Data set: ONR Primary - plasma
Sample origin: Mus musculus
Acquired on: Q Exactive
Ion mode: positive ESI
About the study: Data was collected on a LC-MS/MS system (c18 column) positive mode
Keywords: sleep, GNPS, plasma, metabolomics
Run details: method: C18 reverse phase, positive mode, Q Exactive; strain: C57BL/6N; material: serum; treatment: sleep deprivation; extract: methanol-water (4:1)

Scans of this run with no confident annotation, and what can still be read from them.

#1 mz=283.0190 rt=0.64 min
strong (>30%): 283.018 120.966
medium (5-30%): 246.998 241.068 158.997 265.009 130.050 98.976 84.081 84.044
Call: Mass differences fit H2O to 265.009, 2 H2O to 246.998, C6H10O5 to 120.966.

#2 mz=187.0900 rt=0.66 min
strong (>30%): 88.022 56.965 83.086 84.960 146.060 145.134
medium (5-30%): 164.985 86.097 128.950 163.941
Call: Low-mass fragments fit 86.097 C5H12N+, 83.086 C6H11+.

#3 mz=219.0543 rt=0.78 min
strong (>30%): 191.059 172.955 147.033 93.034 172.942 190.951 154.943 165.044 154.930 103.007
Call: Mass differences fit CO to 191.059. Low-mass fragments fit 93.034 C6H5O+.

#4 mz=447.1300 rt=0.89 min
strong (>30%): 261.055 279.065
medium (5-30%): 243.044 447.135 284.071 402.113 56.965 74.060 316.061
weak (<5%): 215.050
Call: Candidate ion formulas, none certain: C23H19N4O6+ 0.38. Low-mass fragments fit 74.060 C3H8NO+.

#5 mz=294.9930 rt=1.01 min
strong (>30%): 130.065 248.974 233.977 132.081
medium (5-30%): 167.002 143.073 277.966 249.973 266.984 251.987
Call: Mass differences fit NH3 to 277.966, HNCO to 251.987.

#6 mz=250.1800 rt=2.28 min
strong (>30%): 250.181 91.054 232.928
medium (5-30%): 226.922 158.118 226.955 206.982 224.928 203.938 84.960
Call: Fragment formulas: 158.118 C8H16NO2+, 91.054 C7H7+. Ion formula probably C15H24NO2+.

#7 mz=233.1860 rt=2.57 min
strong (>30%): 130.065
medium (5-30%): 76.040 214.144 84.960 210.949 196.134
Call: Low-mass fragments fit 76.040 C2H6NO2+.

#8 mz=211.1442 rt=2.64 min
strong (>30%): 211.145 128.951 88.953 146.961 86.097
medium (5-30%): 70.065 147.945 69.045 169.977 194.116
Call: Main product ions: 86.097 C5H12N+, 70.065 C4H8N+, 69.045 C3H5N2+. Likely formula C11H18N2O2 ([M+H]+, ion C11H19N2O2+). Some main peaks are unassigned, so the spectrum may be mixed.

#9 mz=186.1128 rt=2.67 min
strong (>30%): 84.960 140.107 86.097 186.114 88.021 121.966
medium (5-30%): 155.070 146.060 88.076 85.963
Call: Fragments: 140.107 C8H14NO+, 86.097 C5H12N+. Ion formula probably C9H16NO3+.

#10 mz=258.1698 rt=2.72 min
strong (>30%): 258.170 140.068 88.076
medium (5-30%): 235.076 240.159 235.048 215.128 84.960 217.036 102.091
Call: Fragment formulas: 240.159 C13H22NO3+, 215.128 C11H19O4+, 88.076 C4H10NO+. Ion formula probably C13H24NO4+.

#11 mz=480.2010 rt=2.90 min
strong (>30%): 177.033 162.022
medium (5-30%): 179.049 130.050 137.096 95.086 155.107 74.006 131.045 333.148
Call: Main product ions: 162.022 C5H8NO3S+, 137.096 C9H13O+, 130.050 C5H8NO3+, 95.086 C7H11+. Likely formula C19H33N3O9S ([M+H]+, ion C19H34N3O9S+). Confidence 0.84.
Possible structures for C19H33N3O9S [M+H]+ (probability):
CCCCCC(O)C(CC(=O)O)SCC(NC(=O)CCC(N)C(=O)O)C(=O)NCC(=O)O (in silico), p=18%
none of these, p=82%

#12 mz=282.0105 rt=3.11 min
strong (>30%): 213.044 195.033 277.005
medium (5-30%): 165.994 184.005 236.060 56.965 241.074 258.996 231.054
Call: Likely calcium adduct ion: CaC10H12NO4S+. Confidence 0.63.

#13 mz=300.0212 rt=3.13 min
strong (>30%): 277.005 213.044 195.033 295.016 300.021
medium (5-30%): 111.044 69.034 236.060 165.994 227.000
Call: Low-mass fragments fit 69.034 C4H5O+.

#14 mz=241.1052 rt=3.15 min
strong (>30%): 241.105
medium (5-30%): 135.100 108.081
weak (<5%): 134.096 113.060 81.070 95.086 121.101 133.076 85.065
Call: Low-mass fragments fit 134.096 C9H12N+, 113.060 C6H9O2+, 108.081 C7H10N+.

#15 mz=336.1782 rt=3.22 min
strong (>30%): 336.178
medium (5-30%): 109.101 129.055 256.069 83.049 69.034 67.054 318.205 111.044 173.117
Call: Low-mass fragments fit 129.055 C6H9O3+, 109.101 C8H13+, 83.049 C5H7O+.

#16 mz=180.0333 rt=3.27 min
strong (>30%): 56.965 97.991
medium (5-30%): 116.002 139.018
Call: Likely calcium adduct ion: CaC7H10NO2+. Confidence 0.52.

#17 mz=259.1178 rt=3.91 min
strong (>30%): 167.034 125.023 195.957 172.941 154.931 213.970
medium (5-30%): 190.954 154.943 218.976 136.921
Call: Ion formula probably C12H19O6+. This ion alone may not settle the call. Some main peaks are unassigned, so the spectrum may be mixed.

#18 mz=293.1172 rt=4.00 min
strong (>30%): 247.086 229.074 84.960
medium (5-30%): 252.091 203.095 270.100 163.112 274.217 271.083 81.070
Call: Low-mass fragments fit 81.070 C6H9+.

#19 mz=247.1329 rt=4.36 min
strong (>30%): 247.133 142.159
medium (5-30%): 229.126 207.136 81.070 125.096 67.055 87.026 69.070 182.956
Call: Low-mass fragments fit 142.159 C9H20N+, 125.096 C8H13O+, 81.070 C6H9+.

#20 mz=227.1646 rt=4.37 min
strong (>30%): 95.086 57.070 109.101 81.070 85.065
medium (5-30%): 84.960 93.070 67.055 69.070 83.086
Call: Main product ions: 109.101 C8H13+, 95.086 C7H11+, 57.070 C4H9+. Likely formula C13H22O3 ([M+H]+, ion C13H23O3+). Confidence 0.82.

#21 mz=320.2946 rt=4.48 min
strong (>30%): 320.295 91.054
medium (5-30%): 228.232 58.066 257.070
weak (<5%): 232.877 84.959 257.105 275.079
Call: Candidate ion formulas, none certain: C21H38NO+ 0.91. The first would be C21H37NO as [M+H]+. Low-mass fragments fit 91.054 C7H7+, 58.066 C3H8N+.

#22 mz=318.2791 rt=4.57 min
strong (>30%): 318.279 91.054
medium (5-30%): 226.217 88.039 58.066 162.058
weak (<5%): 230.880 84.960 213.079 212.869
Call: Low-mass fragments fit 91.054 C7H7+, 88.039 C3H6NO2+, 58.066 C3H8N+.

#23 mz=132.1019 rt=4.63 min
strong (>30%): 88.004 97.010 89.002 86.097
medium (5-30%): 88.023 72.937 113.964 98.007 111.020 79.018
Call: Likely formula C6H13NO2 ([M+H]+, ion C6H14NO2+). Some main peaks are unassigned, so the spectrum may be mixed.

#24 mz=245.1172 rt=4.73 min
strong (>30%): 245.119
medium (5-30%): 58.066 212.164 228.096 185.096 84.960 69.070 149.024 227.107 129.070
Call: Mass differences fit H2O to 227.107, C2H4O2 to 185.096. Low-mass fragments fit 129.070 C10H9+, 69.070 C5H9+, 58.066 C3H8N+.

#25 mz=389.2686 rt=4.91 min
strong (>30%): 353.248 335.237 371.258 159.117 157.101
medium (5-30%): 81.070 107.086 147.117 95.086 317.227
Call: Fragments: 371.258 C24H35O3+, 353.248 C24H33O2+, 335.237 C24H31O+. Likely CC(CCC(=O)O)C1CCC2C3C(O)C(O)C4CC(O)CCC4(C)C3CC(O)C12C or a close isomer (C24H40O6, [M+H-2H2O]+). Class: Steroids and steroid derivatives. Confidence 0.82.
Possible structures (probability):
3beta,7alpha,12alpha-Trihydroxychol-5-en-24-oic Acid, CC(CCC(=O)O)C1CCC2C3C(O)C=C4CC(O)CCC4(C)C3CC(O)C12C as [M+H-H2O]+, p=11%
CC(CCC(=O)O)C1CCC2C3C(O)C(O)C4CC(O)CCC4(C)C3CC(O)C12C as [M+H-2H2O]+, p=5%
CC(CCC(=O)O)C1CCC2C3C(=O)C(O)C4CC(O)CCC4(C)C3CCC12C as [M+H-H2O]+, p=4%
none of these, p=80%

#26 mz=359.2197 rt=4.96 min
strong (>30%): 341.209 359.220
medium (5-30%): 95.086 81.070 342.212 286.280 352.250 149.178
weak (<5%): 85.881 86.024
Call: The ion is C20H32NaO4+. This scan alone may not settle the call. Confidence 0.91.

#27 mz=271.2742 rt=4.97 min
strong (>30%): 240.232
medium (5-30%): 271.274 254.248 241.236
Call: Main product ions: 254.248 C16H32NO+, 240.232 C15H30NO+. [M+H]+ of C16H34N2O; a weak lead is N-[3-(methylamino)propyl]dodecanamide, CCCCCCCCCCCC(=O)NCCCNC or something close to it. Confidence 0.67.
Possible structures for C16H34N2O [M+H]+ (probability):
N-[3-(methylamino)propyl]dodecanamide, CCCCCCCCCCCC(=O)NCCCNC, p=67%
none of these, p=33%

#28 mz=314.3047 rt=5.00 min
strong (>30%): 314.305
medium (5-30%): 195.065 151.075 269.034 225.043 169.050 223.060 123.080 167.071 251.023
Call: Unassigned.

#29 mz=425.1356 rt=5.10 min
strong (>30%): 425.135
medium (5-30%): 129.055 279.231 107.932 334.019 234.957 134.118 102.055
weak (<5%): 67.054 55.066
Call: Ion formula probably C22H26KO6+. This ion alone may not settle the call.

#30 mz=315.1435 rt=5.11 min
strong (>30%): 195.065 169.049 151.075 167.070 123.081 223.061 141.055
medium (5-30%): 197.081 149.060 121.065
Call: Assigned ions: 195.065 C10H11O4+, 169.049 C8H9O4+. Ion formula probably C15H23O7+. Confidence 0.67.
Possible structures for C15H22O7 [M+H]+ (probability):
triethyl 4-oxocyclohexane-1,1,3-tricarboxylate, CCOC(=O)C1CC(C(=O)OCC)(C(=O)OCC)CCC1=O, p=8%
diethyl 2-[2-(3-acetyl-2-oxooxolan-3-yl)ethyl]propanedioate, CCOC(=O)C(CCC1(C(C)=O)CCOC1=O)C(=O)OCC, p=5%
none of these, p=87%

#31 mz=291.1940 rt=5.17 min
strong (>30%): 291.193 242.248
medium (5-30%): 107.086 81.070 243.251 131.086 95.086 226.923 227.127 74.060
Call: Low-mass fragments fit 131.086 C10H11+, 107.086 C8H11+, 81.070 C6H9+.

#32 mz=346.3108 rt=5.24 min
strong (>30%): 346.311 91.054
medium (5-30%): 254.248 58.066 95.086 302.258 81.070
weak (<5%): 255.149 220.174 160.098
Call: Main product ions: 254.248 C16H32NO+, 95.086 C7H11+, 91.054 C7H7+, 81.070 C6H9+, 58.066 C3H8N+. [M]+ of C23H40NO; a weak lead is CC(=O)CCCCCCCCCCCC[N+](C)(C)Cc1ccccc1 or something close to it. Confidence 0.59.
Possible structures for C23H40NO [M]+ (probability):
CC(=O)CCCCCCCCCCCC[N+](C)(C)Cc1ccccc1, p=59%
none of these, p=41%

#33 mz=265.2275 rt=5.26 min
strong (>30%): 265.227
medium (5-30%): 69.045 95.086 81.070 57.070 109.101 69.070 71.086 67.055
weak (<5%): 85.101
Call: Peaks explained: 95.086 C7H11+, 69.045 C3H5N2+. Likely formula C16H28N2O ([M+H]+, ion C16H29N2O+). Confidence 0.84.
Possible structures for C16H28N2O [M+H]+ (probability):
CCCCCCCCCCC(=O)CCn1ccnc1 (in silico), p=9%
1-imidazol-1-yltridecan-1-one, CCCCCCCCCCCCC(=O)n1ccnc1, p=9%
none of these, p=82%

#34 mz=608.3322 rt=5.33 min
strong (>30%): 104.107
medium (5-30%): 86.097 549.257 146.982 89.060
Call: Peaks explained: 549.257 C27H43NaO8P+, 104.107 C5H14NO+, 86.097 C5H12N+. A weak lead: PC 22:4, C30H52NO8P, [M+Na]+. Confidence 0.62.
